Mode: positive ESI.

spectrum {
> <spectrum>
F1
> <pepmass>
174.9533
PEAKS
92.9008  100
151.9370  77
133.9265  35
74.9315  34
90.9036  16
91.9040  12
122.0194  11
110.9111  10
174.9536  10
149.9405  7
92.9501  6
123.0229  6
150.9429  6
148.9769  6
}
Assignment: Reads as inorganic or metal-containing ion. It comes off at 8.8 min. Collision energy 50.

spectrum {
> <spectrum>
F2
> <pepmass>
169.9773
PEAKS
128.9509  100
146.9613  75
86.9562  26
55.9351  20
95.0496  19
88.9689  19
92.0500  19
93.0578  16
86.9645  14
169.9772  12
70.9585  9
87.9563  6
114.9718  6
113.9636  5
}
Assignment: Reads as inorganic or metal-containing ion. It comes off at 8.8 min. Collision energy 50.

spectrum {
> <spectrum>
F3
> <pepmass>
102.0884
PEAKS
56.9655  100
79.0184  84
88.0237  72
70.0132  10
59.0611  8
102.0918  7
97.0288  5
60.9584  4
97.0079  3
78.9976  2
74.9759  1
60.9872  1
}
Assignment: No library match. No confident formula. The spectrum may be mixed. It comes off at 8.7 min. Collision energy 50.

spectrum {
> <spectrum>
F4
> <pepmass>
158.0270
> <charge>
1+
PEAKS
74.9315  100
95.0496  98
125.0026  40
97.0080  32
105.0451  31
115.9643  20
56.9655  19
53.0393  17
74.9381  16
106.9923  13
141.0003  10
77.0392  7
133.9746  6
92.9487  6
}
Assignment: Ion formula C6H8NO2S+; adduct and structure open. Much of the strong signal is not assigned to this ion. It comes off at 8.8 min. Collision energy 50.

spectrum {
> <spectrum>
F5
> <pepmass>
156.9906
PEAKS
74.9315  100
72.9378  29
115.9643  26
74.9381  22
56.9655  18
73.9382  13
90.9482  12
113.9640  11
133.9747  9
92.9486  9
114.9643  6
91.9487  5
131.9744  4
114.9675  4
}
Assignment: Reads as inorganic or metal-containing ion. The spectrum may be mixed. It comes off at 8.8 min. Collision energy 50.

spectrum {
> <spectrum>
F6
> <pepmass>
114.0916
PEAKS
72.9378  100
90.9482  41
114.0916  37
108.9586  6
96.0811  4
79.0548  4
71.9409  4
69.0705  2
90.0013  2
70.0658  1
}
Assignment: Best ion formula, uncertain: C6H12NO+. Much of the strong signal is not assigned to this ion. The spectrum may be mixed. It comes off at 8.8 min. Collision energy 50.

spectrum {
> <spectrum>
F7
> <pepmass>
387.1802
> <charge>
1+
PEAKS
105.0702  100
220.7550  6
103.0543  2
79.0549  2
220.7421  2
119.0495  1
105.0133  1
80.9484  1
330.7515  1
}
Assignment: Best ion formula, uncertain: C22H27O6+. It comes off at 8.8 min. Collision energy 50.
Peak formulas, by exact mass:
- 105.0702 C8H9+

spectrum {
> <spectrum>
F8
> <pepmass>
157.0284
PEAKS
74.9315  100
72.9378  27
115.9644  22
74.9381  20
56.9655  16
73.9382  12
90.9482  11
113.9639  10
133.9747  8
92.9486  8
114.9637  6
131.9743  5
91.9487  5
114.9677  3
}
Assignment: Reads as inorganic or metal-containing ion. The spectrum may be mixed. It comes off at 8.8 min. Collision energy 50.

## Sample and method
Instrument: Thermo Q Exactive HF hybrid Orbitrap
Run type: pooled QC
This injection: material: Phytoplankton
Data set: Kīlauea lava fuels phytoplankton bloom in the North Pacific Ocean - study of particulate metabolites
